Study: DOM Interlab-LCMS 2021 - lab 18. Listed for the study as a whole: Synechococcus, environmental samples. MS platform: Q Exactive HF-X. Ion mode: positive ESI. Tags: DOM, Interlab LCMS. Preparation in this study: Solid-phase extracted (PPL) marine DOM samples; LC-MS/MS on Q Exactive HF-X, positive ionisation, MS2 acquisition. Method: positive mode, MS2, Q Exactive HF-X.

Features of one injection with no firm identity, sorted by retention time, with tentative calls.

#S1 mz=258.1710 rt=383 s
* 86.0970, 23 C5H12N+ loss of C8H12O4
* 111.0808, 49 C7H11O+ loss of C6H13NO3
* 113.0601, 100 C6H9O2+ loss of C7H15NO2
* 115.0393, 40 C5H7O3+ loss of C8H17NO
* 137.0599, 15 C8H9O2+ loss of C5H15NO2
* 143.0857, 19 C11H11+ loss of C2H13NO4
* 157.1013, 21 C12H13+ loss of CH11NO4
* 165.0548, 14
* 168.1017, 13 C9H14NO2+ loss of C4H10O2
* 169.1014, 20 C13H13+ loss of H11NO4
* 171.0807, 22
* 171.1170, 21
* 173.0963, 14 C12H13O+ loss of CH11NO3
* 179.1068, 14 C11H15O2+ loss of C2H9NO2
* 183.0807, 14
* 183.1170, 15
* 185.0963, 24
* 185.1327, 14
* 195.1381, 15 C12H19O2+ loss of CH5NO2
* 197.0963, 36
* 197.1326, 22
* 199.0756, 37
* 199.1119, 39
* 200.1283, 27 C10H18NO3+ loss of C3H6O
* 201.0912, 14
* 207.1018, 22
* 211.1120, 14
* 213.0912, 21
* 213.1274, 18
* 215.1069, 18
* 223.1330, 40 C13H19O3+ loss of H2O + NH3
* 228.1232, 13 C11H18NO4+ loss of C2H6
* 229.0863, 16
* 229.1224, 20
* 231.1019, 21
* 241.1436, 39 C13H21O4+ loss of NH3
What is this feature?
Best ion formula, uncertain: C13H24NO4+.
Chance of each structure for C13H20O4 [M+NH4]+: CC12CCC(C(O)(CCC(=O)O)C1=O)C2(C)C 0.09 | CC12CCC(O)C(CCC(=O)O)C1CCC2=O 0.07 | none of these 0.84

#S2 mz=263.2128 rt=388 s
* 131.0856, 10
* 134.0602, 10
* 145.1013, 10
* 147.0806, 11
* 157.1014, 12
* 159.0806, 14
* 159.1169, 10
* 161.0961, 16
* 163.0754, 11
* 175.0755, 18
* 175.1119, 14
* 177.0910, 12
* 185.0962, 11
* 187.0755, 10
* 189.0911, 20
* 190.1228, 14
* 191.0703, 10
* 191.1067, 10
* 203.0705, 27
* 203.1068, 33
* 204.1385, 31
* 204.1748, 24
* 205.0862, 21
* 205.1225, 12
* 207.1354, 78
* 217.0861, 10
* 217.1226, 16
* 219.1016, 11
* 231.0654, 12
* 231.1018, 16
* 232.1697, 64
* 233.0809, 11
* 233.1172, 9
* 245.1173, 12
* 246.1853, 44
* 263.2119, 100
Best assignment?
Best ion formula, uncertain: C16H27N2O+.

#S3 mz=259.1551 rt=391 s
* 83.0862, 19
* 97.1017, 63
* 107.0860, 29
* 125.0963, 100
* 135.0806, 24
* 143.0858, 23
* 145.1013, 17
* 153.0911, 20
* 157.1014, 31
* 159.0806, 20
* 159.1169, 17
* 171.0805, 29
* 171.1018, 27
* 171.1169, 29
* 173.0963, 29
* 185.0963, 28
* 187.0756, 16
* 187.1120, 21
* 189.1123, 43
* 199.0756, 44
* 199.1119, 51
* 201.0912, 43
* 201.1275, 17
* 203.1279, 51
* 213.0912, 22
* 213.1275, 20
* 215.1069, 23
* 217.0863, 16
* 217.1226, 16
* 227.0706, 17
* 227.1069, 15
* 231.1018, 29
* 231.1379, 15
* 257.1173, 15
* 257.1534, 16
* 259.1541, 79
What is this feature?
Neutral losses: C6H10O5 to 97.1017. Low-mass fragments fit 107.0860 C8H11+, 97.1017 C7H13+, 83.0862 C6H11+. No confident formula. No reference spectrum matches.

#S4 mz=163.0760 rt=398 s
* 55.0186, 3 C3H3O+ loss of C7H8O
* 67.0550, 2 C5H7+ loss of C5H4O2
* 69.0341, 2 C4H5O+ loss of C6H6O
* 79.0548, 10 C6H7+ loss of C4H4O2
* 91.0547, 12 C7H7+ loss of C3H4O2
* 93.0704, 8 C7H9+ loss of C3H2O2
* 95.0496, 3 C6H7O+ loss of C4H4O
* 105.0339, 4 C7H5O+ loss of C3H6O
* 105.0702, 17 C8H9+ loss of C2H2O2
* 107.0495, 8 C7H7O+ loss of C3H4O
* 107.0859, 15 C8H11+ loss of C2O2
* 109.0651, 3 C7H9O+ loss of C3H2O
* 117.0701, 12 C9H9+ loss of CH2O2
* 119.0858, 13 C9H11+ loss of CO2
* 121.0650, 16 C8H9O+ loss of C2H2O
* 121.1014, 7
* 131.0491, 2 C9H7O+ loss of CH4O
* 133.0285, 6 C8H5O2+ loss of C2H6
* 133.0648, 8 C9H9O+ loss of CH2O
* 133.1012, 16
* 134.1046, 4
* 135.0441, 11 C8H7O2+ loss of C2H4
* 135.0805, 33 C9H11O+ loss of CO
* 135.1169, 5
* 136.0758, 2
* 136.0838, 3
* 137.0961, 15
* 143.0856, 4
* 145.0285, 3
* 145.0649, 7 C10H9O+ loss of H2O
* 145.1012, 7
* 146.0730, 3
* 161.0598, 16
* 161.0961, 49
* 161.1325, 11
* 163.0753, 100 C10H11O2+ (precursor)
What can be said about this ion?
Composition C10H11O2+; not identified further.

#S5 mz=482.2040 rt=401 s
* 109.0653, 61 C7H9O+
* 151.0754, 58 C9H11O2+
* 159.0806, 62 C11H11O+
* 163.0758, 68 C10H11O2+
* 225.0912, 57 C15H13O2+
* 231.1014, 57 C14H15O3+
* 239.1070, 57 C16H15O2+
* 241.1222, 67 C16H17O2+
* 243.1016, 62 C15H15O3+
* 259.0965, 63 C15H15O4+
* 267.1016, 81
* 269.1176, 60 C17H17O3+
* 283.1334, 70 C18H19O3+ loss of C5H13NO7
* 285.1123, 61 C17H17O4+ loss of C6H15NO6
* 293.1174, 59
* 299.1273, 75 C18H19O4+ loss of C5H13NO6
* 301.1433, 57 C18H21O4+ loss of C5H11NO6
* 313.1067, 62
* 315.1225, 62 C18H19O5+ loss of C5H13NO5
* 325.1428, 60 C20H21O4+ loss of C3H11NO6
* 327.1228, 81
* 355.1166, 69 C20H19O6+ loss of C3H13NO4
* 357.1328, 62 C20H21O6+ loss of C3H11NO4
* 359.1478, 57 C20H23O6+ loss of C3H9NO4
* 387.1434, 70 C21H23O7+ loss of C2H9NO3
* 403.1398, 69 C21H23O8+ loss of C2H9NO2
* 403.1749, 62 C22H27O7+ loss of CH5NO3
* 405.1538, 100 C21H25O8+ loss of C2H7NO2
* 417.1559, 59 C22H25O8+ loss of CH7NO2
* 433.1485, 94 C22H25O9+ loss of CH7NO
* 447.1653, 68 C23H27O9+ loss of H2O + NH3
* 449.1436, 65
* 449.1826, 91
* 465.1746, 72 C23H29O10+ loss of NH3
* 480.2953, 80
* 482.2013, 90 C23H32NO10+ (precursor)
What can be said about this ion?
Best ion formula, uncertain: C23H32NO10+. This ion alone may not settle the call.

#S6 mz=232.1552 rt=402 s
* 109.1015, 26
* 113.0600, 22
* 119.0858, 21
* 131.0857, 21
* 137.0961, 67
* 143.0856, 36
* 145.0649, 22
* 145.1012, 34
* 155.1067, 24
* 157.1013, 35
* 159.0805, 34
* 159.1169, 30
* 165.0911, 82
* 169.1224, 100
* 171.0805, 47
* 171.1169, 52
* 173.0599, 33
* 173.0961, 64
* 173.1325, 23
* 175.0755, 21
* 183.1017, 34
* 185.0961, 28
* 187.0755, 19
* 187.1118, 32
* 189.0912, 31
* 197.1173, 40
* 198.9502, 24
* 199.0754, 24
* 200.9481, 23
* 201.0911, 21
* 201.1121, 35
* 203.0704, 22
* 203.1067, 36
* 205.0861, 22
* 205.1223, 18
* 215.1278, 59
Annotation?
Likely formula C11H18O4 ([M+NH4]+, ion C11H22NO4+).

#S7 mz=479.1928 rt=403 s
* 83.0498, 18 C5H7O+
* 109.0653, 17 C7H9O+
* 119.0860, 14 C9H11+
* 137.0599, 13 C8H9O2+
* 201.0914, 17 C13H13O2+
* 225.0910, 19 C15H13O2+
* 241.0863, 14 C15H13O3+
* 245.0813, 14 C14H13O4+
* 251.1070, 18 C17H15O2+
* 253.1221, 15 C17H17O2+
* 255.1017, 15 C16H15O3+
* 265.1228, 17 C18H17O2+
* 271.1328, 16 C17H19O3+
* 281.1181, 17 C18H17O3+ loss of C6H14O7
* 283.0970, 17 C17H15O4+ loss of C7H16O6
* 311.1284, 15 C19H19O4+ loss of C5H12O6
* 325.1429, 22 C20H21O4+ loss of C4H10O6
* 327.1220, 15 C19H19O5+ loss of C5H12O5
* 339.1597, 14 C21H23O4+ loss of C3H8O6
* 341.1392, 16 C20H21O5+ loss of C4H10O5
* 343.1179, 16 C19H19O6+ loss of C5H12O4
* 355.1177, 14
* 373.1283, 18 C20H21O7+ loss of C4H10O3
* 383.1491, 17 C22H23O6+ loss of C2H8O4
* 401.1594, 22 C22H25O7+ loss of C2H6O3
* 413.1598, 14 C23H25O7+ loss of CH6O3
* 417.1910, 14 C23H29O7+ loss of CH2O3
* 429.1543, 16 C23H25O8+ loss of CH6O2
* 431.1705, 14 C23H27O8+ loss of CH4O2
* 445.1862, 16
* 447.1679, 16 C23H27O9+ loss of CH4O
* 448.1622, 17
* 461.1817, 18 C24H29O9+ loss of H2O
* 463.1965, 14
* 477.1743, 42
* 479.1899, 100 C24H31O10+ (precursor)
What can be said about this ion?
Best ion formula, uncertain: C24H31O10+.

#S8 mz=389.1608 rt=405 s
* 177.0915, 15 C11H13O2+
* 189.0911, 15 C12H13O2+
* 211.1120, 18 C15H15O+ loss of C6H10O6
* 213.0910, 17 C14H13O2+ loss of C7H12O5
* 215.1069, 18 C14H15O2+ loss of C7H10O5
* 223.1120, 18 C16H15O+ loss of C5H10O6
* 225.1272, 20 C16H17O+ loss of C5H8O6
* 227.1070, 22 C15H15O2+ loss of C6H10O5
* 239.1066, 19 C16H15O2+ loss of C5H10O5
* 241.0860, 16 C15H13O3+ loss of C6H12O4
* 241.1224, 18 C16H17O2+ loss of C5H8O5
* 243.1021, 15 C15H15O3+ loss of C6H10O4
* 251.1069, 15 C17H15O2+ loss of C4H10O5
* 253.1225, 18 C17H17O2+ loss of C4H8O5
* 255.1015, 21 C16H15O3+ loss of C5H10O4
* 255.1380, 16 C17H19O2+ loss of C4H6O5
* 257.1176, 15 C16H17O3+ loss of C5H8O4
* 267.1019, 16 C17H15O3+ loss of C4H10O4
* 267.1379, 15 C18H19O2+ loss of C3H6O5
* 269.1176, 22 C17H17O3+ loss of C4H8O4
* 271.0963, 15 C16H15O4+ loss of C5H10O3
* 283.1328, 24 C18H19O3+ loss of C3H6O4
* 285.1121, 18 C17H17O4+ loss of C4H8O3
* 285.1490, 17 C18H21O3+ loss of C3H4O4
* 297.1125, 19 C18H17O4+ loss of C3H8O3
* 311.1296, 21 C19H19O4+ loss of C2H6O3
* 313.1092, 15 C18H17O5+ loss of C3H8O2
* 315.1216, 16 C18H19O5+ loss of C3H6O2
* 329.1012, 15 C18H17O6+ loss of C3H8O
* 329.1372, 30 C19H21O5+ loss of C2H4O2
* 343.1543, 15 C20H23O5+ loss of CH2O2
* 357.1310, 20
* 371.1498, 16 C21H23O6+ loss of H2O
* 387.1439, 21
* 387.1804, 25
* 389.1593, 100 C21H25O7+ (precursor)
Best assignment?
Likely formula C21H24O7 ([M+H]+, ion C21H25O7+).
Chance of each structure for C21H24O7 [M+H]+: Basiliolide B, C=CC1(C)CCC2C(C)(C(=O)OC)C3C=C4C=C(OC)OC(=O)C1C42OC3=O 0.03 | annulin B, CCc1c(C)cc2c(c1O)C(=O)C1OC(C)(C(=O)OC)C(=O)C(C)(C)C1C2=O 0.03 | 11,12-Epoxypukalide, C=C(C)C1CCC23OC2C(CC2(C)OC2c2cc(C(=O)OC)c(o2)C1)OC3=O 0.03 | COC1=CC(=O)C2CC3OC(=O)CC4C(C)=C(OC)C(=O)C(C2(C)C1=O)C34C 0.03 | none of these 0.88

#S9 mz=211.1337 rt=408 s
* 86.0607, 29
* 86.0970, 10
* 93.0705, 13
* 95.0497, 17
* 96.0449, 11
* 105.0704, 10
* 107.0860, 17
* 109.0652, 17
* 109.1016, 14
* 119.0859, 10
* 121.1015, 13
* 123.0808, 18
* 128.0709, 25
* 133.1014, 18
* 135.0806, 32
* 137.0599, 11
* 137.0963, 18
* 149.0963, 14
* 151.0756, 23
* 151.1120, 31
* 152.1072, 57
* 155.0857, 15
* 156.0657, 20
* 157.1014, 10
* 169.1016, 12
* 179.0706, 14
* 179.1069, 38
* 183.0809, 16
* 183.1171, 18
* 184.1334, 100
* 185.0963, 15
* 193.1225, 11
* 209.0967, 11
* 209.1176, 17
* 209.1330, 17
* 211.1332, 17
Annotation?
Neutral losses: H2O to 193.1225, CH4O to 179.1069, 3 H2O to 157.1014, C2H4O2 to 151.1120. Low-mass fragments fit 157.1014 C12H13+, 155.0857 C12H11+, 133.1014 C10H13+, 121.1015 C9H13+, 119.0859 C9H11+, 109.1016 C8H13+, 109.0652 C7H9O+, 107.0860 C8H11+, 105.0704 C8H9+, 95.0497 C6H7O+, 93.0705 C7H9+, 86.0970 C5H12N+. No confident formula. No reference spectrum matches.

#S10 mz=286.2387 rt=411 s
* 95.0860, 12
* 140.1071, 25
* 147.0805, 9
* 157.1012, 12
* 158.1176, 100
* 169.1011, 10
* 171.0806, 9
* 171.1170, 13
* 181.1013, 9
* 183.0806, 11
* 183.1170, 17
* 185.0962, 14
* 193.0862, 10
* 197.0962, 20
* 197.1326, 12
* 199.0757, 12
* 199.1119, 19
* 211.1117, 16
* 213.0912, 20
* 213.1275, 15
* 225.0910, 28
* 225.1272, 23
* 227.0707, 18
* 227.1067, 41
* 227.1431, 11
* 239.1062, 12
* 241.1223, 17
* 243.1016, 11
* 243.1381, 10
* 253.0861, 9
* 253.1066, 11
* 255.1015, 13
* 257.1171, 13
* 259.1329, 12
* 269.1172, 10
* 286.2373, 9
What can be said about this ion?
Best ion formula, uncertain: C16H32NO3+. Much of the strong signal is not assigned to this ion.

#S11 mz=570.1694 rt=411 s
* 61.0291, 7 C2H5O2+
* 69.0342, 5 C4H5O+
* 83.0497, 4 C5H7O+
* 85.0289, 8 C4H5O2+
* 95.0496, 6 C6H7O+
* 97.0651, 4 C6H9O+
* 103.0394, 85 C4H7O3+
* 109.0650, 7 C7H9O+
* 113.0236, 100 C5H5O3+
* 123.0803, 5 C8H11O+
* 131.0340, 17 C5H7O4+
* 137.0598, 4 C8H9O2+
* 153.0550, 5 C8H9O3+
* 163.0600, 18 C6H11O5+
* 167.0704, 5 C9H11O3+
* 179.0701, 5 C10H11O3+
* 189.0903, 5 C12H13O2+
* 191.0702, 5 C11H11O3+
* 201.0906, 4 C13H13O2+
* 209.0696, 4
* 209.0820, 10 C11H13O4+
* 213.0920, 4 C14H13O2+
* 231.1011, 6 C14H15O3+
* 241.0857, 4 C15H13O3+
* 243.0500, 30 C10H11O7+
* 243.1020, 4 C15H15O3+
* 261.0601, 8 C10H13O8+
* 293.0861, 10 C11H17O9+
* 309.1128, 4 C19H17O4+
* 327.1225, 4 C19H19O5+
* 339.1223, 5 C20H19O5+
* 413.1592, 5
* 431.1350, 5
* 443.1330, 4
* 445.1479, 4
* 521.1643, 4
Which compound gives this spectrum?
Likely formula C21H28O17 ([M+NH4]+, ion C21H32NO17+). Likely class: Carboxylic acids and derivatives.

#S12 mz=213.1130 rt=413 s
* 93.0704, 11 C7H9+ loss of C4H8O4
* 107.0859, 8 C8H11+ loss of C3H6O4
* 109.1015, 7 C8H13+ loss of C3H4O4
* 111.0808, 4 C7H11O+ loss of C4H6O3
* 119.0857, 22 C9H11+ loss of C2H6O4
* 135.0805, 39 C9H11O+ loss of C2H6O3
* 137.0961, 28 C9H13O+ loss of C2H4O3
* 139.0753, 14 C8H11O2+ loss of C3H6O2
* 147.0804, 5 C10H11O+ loss of CH6O3
* 153.0910, 41 C9H13O2+ loss of C2H4O2
* 157.1012, 5
* 163.0753, 10 C10H11O2+ loss of CH6O2
* 165.0910, 18 C10H13O2+ loss of CH4O2
* 181.0859, 100 C10H13O3+ loss of CH4O
* 182.0893, 10
* 185.0961, 8
* 195.1379, 4
* 197.1172, 4
* 199.0964, 4 C10H15O4+ loss of CH2
* 201.1121, 12
* 211.1120, 9
* 211.1483, 5
* 213.1124, 6 C11H17O4+ (precursor)
Identity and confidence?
Likely formula C11H16O4 ([M+H]+, ion C11H17O4+).

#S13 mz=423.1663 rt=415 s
* 133.1011, 18 C10H13+
* 157.1012, 15 C12H13+
* 171.1170, 17 C13H15+
* 173.0961, 15 C12H13O+
* 175.0754, 15 C11H11O2+
* 203.1065, 16 C13H15O2+
* 227.1066, 17 C15H15O2+ loss of C6H12O7
* 239.1069, 16 C16H15O2+ loss of C5H12O7
* 241.1219, 17 C16H17O2+ loss of C5H10O7
* 245.1170, 18 C15H17O3+ loss of C6H10O6
* 255.1014, 15 C16H15O3+ loss of C5H12O6
* 257.1173, 16 C16H17O3+ loss of C5H10O6
* 269.1176, 18 C17H17O3+ loss of C4H10O6
* 285.1119, 21 C17H17O4+ loss of C4H10O5
* 287.1272, 17 C17H19O4+ loss of C4H8O5
* 301.1439, 16 C18H21O4+ loss of C3H6O5
* 303.1217, 18 C17H19O5+ loss of C4H8O4
* 308.1775, 22
* 315.1222, 15 C18H19O5+ loss of C3H8O4
* 329.1383, 23 C19H21O5+ loss of C2H6O4
* 331.1164, 18 C18H19O6+ loss of C3H8O3
* 345.1330, 23 C19H21O6+ loss of C2H6O3
* 347.1481, 17 C19H23O6+ loss of C2H4O3
* 359.1488, 15 C20H23O6+ loss of CH2O2 + H2O
* 361.1635, 15 C20H25O6+ loss of CH2O3
* 363.1432, 15 C19H23O7+ loss of C2H4O2
* 373.1282, 15 C20H21O7+ loss of CH6O2
* 375.1443, 21 C20H23O7+ loss of CH4O2
* 389.1587, 17
* 391.1389, 22 C20H23O8+ loss of CH4O
* 405.1531, 16 C21H25O8+ loss of H2O
* 405.1906, 15
* 407.1698, 25
* 421.1506, 22
* 421.1824, 26
* 423.1631, 100 C21H27O9+ (precursor)
What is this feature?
Best ion formula, uncertain: C21H27O9+.

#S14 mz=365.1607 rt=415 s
* 171.1168, 19 C13H15+ loss of C6H10O7
* 173.0961, 19 C12H13O+ loss of C7H12O6
* 185.0961, 18 C13H13O+ loss of C6H12O6
* 187.1118, 17 C13H15O+ loss of C6H10O6
* 189.0909, 19 C12H13O2+ loss of C7H12O5
* 199.1118, 24 C14H15O+ loss of C5H10O6
* 201.0910, 26 C13H13O2+ loss of C6H12O5
* 203.1067, 18 C13H15O2+ loss of C6H10O5
* 213.0912, 18 C14H13O2+ loss of C5H12O5
* 215.1067, 20 C14H15O2+ loss of C5H10O5
* 217.1224, 19 C14H17O2+ loss of C5H8O5
* 227.1067, 26 C15H15O2+ loss of C4H10O5
* 229.0860, 17 C14H13O3+ loss of C5H12O4
* 229.1223, 21 C15H17O2+ loss of C4H8O5
* 231.1015, 23 C14H15O3+ loss of C5H10O4
* 243.1017, 20 C15H15O3+ loss of C4H10O4
* 243.1379, 20 C16H19O2+ loss of C3H6O5
* 245.0810, 18 C14H13O4+ loss of C5H12O3
* 245.1173, 29 C15H17O3+ loss of C4H8O4
* 255.1016, 18 C16H15O3+ loss of C3H10O4
* 259.0969, 20 C15H15O4+ loss of C4H10O3
* 259.1330, 27 C16H19O3+ loss of C3H6O4
* 261.1116, 18 C15H17O4+ loss of C4H8O3
* 271.1327, 17 C17H19O3+ loss of C2H6O4
* 273.1126, 30 C16H17O4+ loss of C3H8O3
* 275.1274, 18 C16H19O4+ loss of C3H6O3
* 287.1276, 36 C17H19O4+ loss of C2H6O3
* 303.1215, 18 C17H19O5+ loss of C2H6O2
* 305.1367, 35
* 328.2269, 27
* 331.1529, 19
* 333.1318, 29
* 347.1483, 30 C19H23O6+ loss of H2O
* 349.1640, 24
* 363.1403, 26
* 365.1577, 100 C19H25O7+ (precursor)
What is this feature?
Likely formula C19H24O7 ([M+H]+, ion C19H25O7+).

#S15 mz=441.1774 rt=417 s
* 175.0754, 53 C11H11O2+
* 189.0913, 58 C12H13O2+
* 201.0910, 53 C13H13O2+
* 213.0914, 56 C14H13O2+
* 225.0911, 63 C15H13O2+
* 227.1068, 56 C15H15O2+
* 229.0862, 54 C14H13O3+
* 229.1226, 54 C15H17O2+
* 231.1020, 61 C14H15O3+
* 243.1016, 54 C15H15O3+ loss of C6H14O7
* 245.1171, 56 C15H17O3+ loss of C6H12O7
* 255.1019, 65
* 257.1172, 57 C16H17O3+ loss of C5H12O7
* 259.0964, 57 C15H15O4+ loss of C6H14O6
* 273.1116, 80 C16H17O4+ loss of C5H12O6
* 285.1118, 64
* 287.1281, 65 C17H19O4+ loss of C4H10O6
* 301.1435, 54 C18H21O4+ loss of C3H8O6
* 303.1222, 81 C17H19O5+ loss of C4H10O5
* 315.1224, 55 C18H19O5+ loss of C3H10O5
* 317.1368, 74
* 329.1378, 75 C19H21O5+ loss of C2H8O5
* 331.1161, 69
* 345.1334, 75 C19H21O6+ loss of C2H8O4
* 347.1487, 89 C19H23O6+ loss of C2H6O4
* 349.1281, 54 C18H21O7+ loss of C3H8O3
* 363.1442, 82 C19H23O7+ loss of C2H6O3
* 373.1284, 59 C20H21O7+ loss of CH8O3
* 375.1439, 60 C20H23O7+ loss of CH6O3
* 391.1393, 100 C20H23O8+ loss of CH6O2
* 393.1525, 78
* 405.1543, 83 C21H25O8+ loss of 2 H2O
* 405.1911, 53
* 407.1703, 69
* 423.1656, 73 C21H27O9+ loss of H2O
* 425.1819, 63
What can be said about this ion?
Likely formula C21H28O10 ([M+H]+, ion C21H29O10+).

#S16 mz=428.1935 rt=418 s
* 163.0754, 12 C10H11O2+
* 177.0911, 13 C11H13O2+
* 189.0911, 14 C12H13O2+
* 201.0910, 12 C13H13O2+
* 215.1069, 15 C14H15O2+
* 217.0861, 15 C13H13O3+
* 231.1016, 13 C14H15O3+ loss of C6H15NO6
* 233.1173, 16 C14H17O3+ loss of C6H13NO6
* 239.1066, 11
* 243.1013, 14
* 245.1173, 17 C15H17O3+ loss of C5H13NO6
* 253.1216, 12 C17H17O2+ loss of C3H13NO7
* 257.1172, 18
* 261.1129, 17 C15H17O4+ loss of C5H13NO5
* 271.0962, 12
* 273.1125, 20
* 289.1066, 15
* 289.1429, 12 C17H21O4+ loss of C3H9NO5
* 291.1227, 12 C16H19O5+ loss of C4H11NO4
* 299.1273, 12 C18H19O4+ loss of C2H11NO5
* 301.1069, 14 C17H17O5+ loss of C3H13NO4
* 305.1379, 12 C17H21O5+ loss of C3H9NO4
* 317.1011, 12 C17H17O6+ loss of C3H13NO3
* 317.1373, 13 C18H21O5+ loss of C2H9NO4
* 319.1149, 15
* 333.1316, 18
* 335.1489, 12 C18H23O6+ loss of C2H7NO3
* 349.1255, 16
* 351.1431, 15 C18H23O7+ loss of C2H7NO2
* 361.1280, 16 C19H21O7+ loss of CH9NO2
* 377.1584, 14
* 379.1396, 19 C19H23O8+ loss of CH7NO
* 393.1539, 21 C20H25O8+ loss of H2O + NH3
* 393.1900, 12
* 411.1649, 13 C20H27O9+ loss of NH3
* 426.3009, 100
Which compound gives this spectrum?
Likely formula C20H26O9 ([M+NH4]+, ion C20H30NO9+).
